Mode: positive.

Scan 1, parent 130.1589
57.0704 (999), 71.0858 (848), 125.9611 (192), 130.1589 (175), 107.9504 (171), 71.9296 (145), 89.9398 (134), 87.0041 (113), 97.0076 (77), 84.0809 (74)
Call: The ion is C8H20N+. Likely class: Organonitrogen compounds. This scan alone may not settle the call. Estimated probability 0.96. It comes off at 2.9 min.
Peaks:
57.0704 C4H9+ (C4H11N lost)
71.0858 C5H11+ (C3H9N lost)
130.1589 C8H20N+ precursor

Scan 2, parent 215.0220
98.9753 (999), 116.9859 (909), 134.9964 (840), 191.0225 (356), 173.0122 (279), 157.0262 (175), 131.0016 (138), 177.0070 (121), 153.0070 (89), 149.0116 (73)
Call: Likely calcium adduct ion: CaC7H11O5+. Estimated probability 0.90. It comes off at 2.9 min.

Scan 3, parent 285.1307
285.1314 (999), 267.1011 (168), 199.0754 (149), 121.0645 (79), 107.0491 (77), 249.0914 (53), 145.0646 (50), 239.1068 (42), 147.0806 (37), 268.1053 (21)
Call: Likely calcium adduct ion: CaC12H25N2OS+. Estimated probability 0.51. It comes off at 3.1 min.

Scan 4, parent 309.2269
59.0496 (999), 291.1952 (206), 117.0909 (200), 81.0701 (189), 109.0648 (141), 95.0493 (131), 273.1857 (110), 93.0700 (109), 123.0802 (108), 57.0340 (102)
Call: Tentative composition C15H33O6+. This spectrum alone may not be enough to confirm it. Estimated probability 0.81. It comes off at 3.4 min.
Structure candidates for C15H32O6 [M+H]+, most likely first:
PPG (5), CC(O)COC(C)COC(C)COC(C)COC(C)CO 8%
OCCCOCCCOCCCOCCCOCCCO 4%
none of these 88%
Peaks:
57.0340 C3H5O+
59.0496 C3H7O+
81.0701 C6H9+
93.0700 C7H9+
95.0493 C6H7O+
109.0648 C7H9O+
117.0909 C6H13O2+
123.0802 C8H11O+

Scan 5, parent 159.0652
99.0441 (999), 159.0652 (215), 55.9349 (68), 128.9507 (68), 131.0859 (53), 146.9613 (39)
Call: Tentative composition C7H11O4+. Estimated probability 0.66. It comes off at 3.5 min.
Peaks:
99.0441 C5H7O2+ (C2H4O2 lost)
159.0652 C7H11O4+ precursor

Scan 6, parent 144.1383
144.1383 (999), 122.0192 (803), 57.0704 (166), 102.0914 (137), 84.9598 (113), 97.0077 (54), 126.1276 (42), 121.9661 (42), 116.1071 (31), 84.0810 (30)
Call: C8H18NO+; most likely C8H17NO as [M+H]+. No structure assigned. It comes off at 3.5 min.

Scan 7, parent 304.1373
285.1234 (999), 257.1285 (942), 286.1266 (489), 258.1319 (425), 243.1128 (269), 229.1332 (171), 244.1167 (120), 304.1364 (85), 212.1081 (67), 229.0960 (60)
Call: Tentative composition C16H19N2O4+. The selected precursor is its M+1 isotope peak. Estimated probability 0.70. It comes off at 3.6 min.

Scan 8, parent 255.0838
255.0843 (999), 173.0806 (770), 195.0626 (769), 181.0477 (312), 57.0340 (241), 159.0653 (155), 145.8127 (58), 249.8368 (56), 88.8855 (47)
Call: Tentatively 1,3-diacetyloxypropan-2-yl propanoate, CCC(=O)OC(COC(C)=O)COC(C)=O or a related isomer (C10H16O6, [M+Na]+). Likely class: Glycerolipids. Estimated probability 0.51. It comes off at 3.6 min.
Structure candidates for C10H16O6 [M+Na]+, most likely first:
1,3-diacetyloxypropan-2-yl propanoate, CCC(=O)OC(COC(C)=O)COC(C)=O 23%
Glycerol 1-propanoate diacetate, CCC(=O)OCC(COC(C)=O)OC(C)=O 16%
none of these 61%
Peaks:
57.0340 C3H5O+
159.0653 C7H11O4+ (C3H5NaO2 lost)
173.0806 C8H13O4+ (C2H3NaO2 lost)
181.0477 C7H10NaO4+ (C3H6O2 lost)
195.0626 C8H12NaO4+ (C2H4O2 lost)
255.0843 C10H16NaO6+ precursor

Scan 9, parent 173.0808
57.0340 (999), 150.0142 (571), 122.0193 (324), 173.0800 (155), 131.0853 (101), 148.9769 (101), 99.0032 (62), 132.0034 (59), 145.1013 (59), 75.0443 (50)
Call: Tentative composition C8H13O4+. It comes off at 3.6 min.

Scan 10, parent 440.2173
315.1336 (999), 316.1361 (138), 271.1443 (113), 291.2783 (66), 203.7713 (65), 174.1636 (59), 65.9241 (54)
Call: Tentative composition C24H30N3O5+. This scan alone may not settle the call. Estimated probability 0.80. It comes off at 3.7 min.
Peaks:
271.1443 C16H19N2O2+
315.1336 C17H19N2O4+

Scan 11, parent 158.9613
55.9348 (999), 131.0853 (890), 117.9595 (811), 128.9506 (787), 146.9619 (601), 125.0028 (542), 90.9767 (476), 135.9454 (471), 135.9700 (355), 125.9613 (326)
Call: Likely inorganic or metal-containing ion. Estimated probability 0.80. It comes off at 3.9 min.

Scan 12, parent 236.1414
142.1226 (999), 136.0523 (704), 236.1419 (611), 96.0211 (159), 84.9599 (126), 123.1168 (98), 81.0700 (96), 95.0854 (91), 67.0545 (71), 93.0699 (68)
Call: C11H23ClNO2+; most likely C11H22ClNO2 as [M+H]+. No structure assigned. Estimated probability 0.71. It comes off at 4.0 min.
Structure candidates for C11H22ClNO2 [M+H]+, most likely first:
CC1(C)CC(O)CC(C)(C)N1OCCCl (in silico) 19%
none of these 81%
Peaks:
67.0545 C5H7+
81.0700 C6H9+
93.0699 C7H9+
95.0854 C7H11+
96.0211 C2H7ClNO+
123.1168 C9H15+
136.0523 C5H11ClNO+
142.1226 C8H16NO+ (C3H7ClO lost)
236.1419 C11H23ClNO2+ precursor

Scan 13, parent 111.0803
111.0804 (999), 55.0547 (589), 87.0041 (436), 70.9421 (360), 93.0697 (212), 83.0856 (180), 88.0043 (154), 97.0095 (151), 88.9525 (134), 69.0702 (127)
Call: The ion is C7H11O+. It comes off at 4.1 min.

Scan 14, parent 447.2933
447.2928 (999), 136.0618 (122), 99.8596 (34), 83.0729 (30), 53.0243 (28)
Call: Tentative composition C21H44NaO8+. This ion alone may not settle the call. It comes off at 4.3 min.

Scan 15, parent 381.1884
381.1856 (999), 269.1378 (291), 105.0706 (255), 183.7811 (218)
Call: Tentative composition C18H30NaO7+. This scan alone may not settle the call. Estimated probability 0.81. It comes off at 4.4 min.
Peaks:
105.0706 C8H9+
269.1378 C14H21O5+
381.1856 C18H30NaO7+ precursor

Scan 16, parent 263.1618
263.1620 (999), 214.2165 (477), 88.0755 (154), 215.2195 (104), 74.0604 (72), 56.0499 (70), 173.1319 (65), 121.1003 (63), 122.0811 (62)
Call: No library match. Formula: undetermined. Small ions: 122.0811 C4H12NO3+, 88.0755 C4H10NO+, 74.0604 C3H8NO+, 56.0499 C3H6N+. It comes off at 4.4 min.

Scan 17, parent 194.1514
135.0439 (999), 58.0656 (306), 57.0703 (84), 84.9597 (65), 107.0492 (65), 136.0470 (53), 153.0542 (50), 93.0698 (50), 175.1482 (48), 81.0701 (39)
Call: The ion is C10H21NNaO+. This ion alone may not settle the call. It comes off at 4.6 min.

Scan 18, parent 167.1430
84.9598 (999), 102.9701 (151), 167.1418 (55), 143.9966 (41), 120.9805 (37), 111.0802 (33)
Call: The ion is C11H19O+. This scan alone may not settle the call. Some main peaks are unassigned, so the spectrum may be mixed. It comes off at 4.7 min.

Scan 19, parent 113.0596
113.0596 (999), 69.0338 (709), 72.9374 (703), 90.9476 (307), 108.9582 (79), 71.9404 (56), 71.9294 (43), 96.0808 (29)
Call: [M+H-H2O]+ of C6H10O3; best candidate, uncertain: (Hydroxyethyl)methacrylate, C=C(C)C(=O)OCCO. It comes off at 4.8 min.

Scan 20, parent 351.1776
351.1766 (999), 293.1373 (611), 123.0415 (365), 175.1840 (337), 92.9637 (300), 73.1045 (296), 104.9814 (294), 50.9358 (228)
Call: Tentative composition C17H28NaO6+. It comes off at 5.2 min.

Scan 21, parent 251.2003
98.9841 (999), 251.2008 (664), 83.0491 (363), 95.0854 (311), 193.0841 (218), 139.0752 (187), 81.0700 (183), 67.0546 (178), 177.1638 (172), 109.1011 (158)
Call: The ion is C16H27O2+. Estimated probability 1.00. It comes off at 5.2 min.
Peaks:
67.0546 C5H7+
81.0700 C6H9+
83.0491 C5H7O+
95.0854 C7H11+
109.1011 C8H13+
139.0752 C8H11O2+
177.1638 C13H21+ (C3H6O2 lost)
251.2008 C16H27O2+ precursor

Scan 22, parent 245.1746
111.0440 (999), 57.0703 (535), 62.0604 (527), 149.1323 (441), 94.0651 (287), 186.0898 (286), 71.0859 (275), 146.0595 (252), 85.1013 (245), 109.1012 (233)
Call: Tentative composition C13H25O4+. Estimated probability 0.81. It comes off at 5.4 min.
Peaks:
57.0703 C4H9+
71.0859 C5H11+
85.1013 C6H13+
109.1012 C8H13+
111.0440 C6H7O2+
149.1323 C11H17+ (C2H8O4 lost)

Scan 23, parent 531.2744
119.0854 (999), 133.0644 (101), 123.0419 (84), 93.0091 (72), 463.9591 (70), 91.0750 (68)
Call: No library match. Formula: undetermined. Small ions: 133.0644 C9H9O+, 119.0854 C9H11+, 91.0750 C4H11O2+. It comes off at 5.5 min.

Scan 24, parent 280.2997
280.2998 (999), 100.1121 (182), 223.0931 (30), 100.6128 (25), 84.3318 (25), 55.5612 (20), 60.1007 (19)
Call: The ion is C19H38N+. This scan alone may not settle the call. Estimated probability 0.93. It comes off at 5.7 min.
Peaks:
100.1121 C6H14N+
280.2998 C19H38N+ precursor

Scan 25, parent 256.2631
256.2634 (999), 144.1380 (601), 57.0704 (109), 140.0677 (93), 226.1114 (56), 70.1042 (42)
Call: C16H34NO+; most likely C16H33NO as [M+H]+. No structure assigned. Estimated probability 0.81. It comes off at 6.8 min.
Structure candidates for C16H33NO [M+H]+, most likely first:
N-(6-methylheptyl)octanamide, CCCCCCCC(=O)NCCCCCC(C)C 26%
N-octyloctanamide, CCCCCCCCNC(=O)CCCCCCC 7%
none of these 67%
Peaks:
57.0704 C4H9+
144.1380 C8H18NO+
256.2634 C16H34NO+ precursor

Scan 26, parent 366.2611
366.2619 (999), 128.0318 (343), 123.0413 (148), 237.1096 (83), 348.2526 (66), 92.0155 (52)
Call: Tentatively Ser-C16:0, CCCCCCCCCCCCCCCC(=O)NC(CO)C(=O)O or a related isomer (C19H37NO4, [M+Na]+). Estimated probability 0.68. It comes off at 6.9 min.
Structure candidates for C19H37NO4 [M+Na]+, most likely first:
Ser-C16:0, CCCCCCCCCCCCCCCC(=O)NC(CO)C(=O)O 68%
none of these 32%
Peaks:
123.0413 C5H8NaO2+
128.0318 C3H7NNaO3+
237.1096 C11H18NaO4+
366.2619 C19H37NNaO4+ precursor

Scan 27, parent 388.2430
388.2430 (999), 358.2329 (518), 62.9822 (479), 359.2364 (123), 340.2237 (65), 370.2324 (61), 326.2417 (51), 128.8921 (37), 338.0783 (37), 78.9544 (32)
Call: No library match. Formula: undetermined. Precursor loses H2O to 370.2324, CH2O to 358.2329. It comes off at 6.9 min.

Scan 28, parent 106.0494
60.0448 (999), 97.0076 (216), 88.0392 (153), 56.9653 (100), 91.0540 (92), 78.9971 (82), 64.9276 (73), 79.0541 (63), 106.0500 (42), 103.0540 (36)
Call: Tentative composition C3H8NO3+. Possibly formed in the source. Estimated probability 0.82. It comes off at 6.9 min.
Peaks:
60.0448 C2H6NO+ (CH2O2 lost)
88.0392 C3H6NO2+ (H2O lost)
106.0500 C3H8NO3+ precursor

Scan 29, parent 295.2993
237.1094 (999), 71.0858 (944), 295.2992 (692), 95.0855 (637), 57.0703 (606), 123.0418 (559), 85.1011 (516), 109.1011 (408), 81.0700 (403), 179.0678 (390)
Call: The ion is C20H39O+. Estimated probability 1.00. It comes off at 7.1 min.
Peaks:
57.0703 C4H9+
71.0858 C5H11+
81.0700 C6H9+
85.1011 C6H13+
95.0855 C7H11+
109.1011 C8H13+
295.2992 C20H39O+ precursor

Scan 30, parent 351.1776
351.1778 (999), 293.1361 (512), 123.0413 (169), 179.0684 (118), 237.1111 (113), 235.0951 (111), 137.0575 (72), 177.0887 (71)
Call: C17H28NaO6+; most likely C17H28O6 as [M+Na]+. No structure assigned. Estimated probability 0.84. It comes off at 9.2 min.
Peaks:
123.0413 C5H8NaO2+
137.0575 C6H10NaO2+
177.0887 C9H14NaO2+
179.0684 C8H12NaO3+
235.0951 C11H16NaO4+
293.1361 C14H22NaO5+ (C3H6O lost)
351.1778 C17H28NaO6+ precursor

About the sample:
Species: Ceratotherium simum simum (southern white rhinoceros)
Acquired on: Q Exactive
Study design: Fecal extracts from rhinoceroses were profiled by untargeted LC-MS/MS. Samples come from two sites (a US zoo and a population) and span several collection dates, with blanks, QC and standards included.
Extract: methanol-water (1:1)
Setting: zoo
Sex: female
Latitude and longitude as deposited: 32.88 N, 117.23 W
Method: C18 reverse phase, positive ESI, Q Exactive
Material: feces
Health: healthy
Project: SD Zoo - Rhino fecal samples 2019
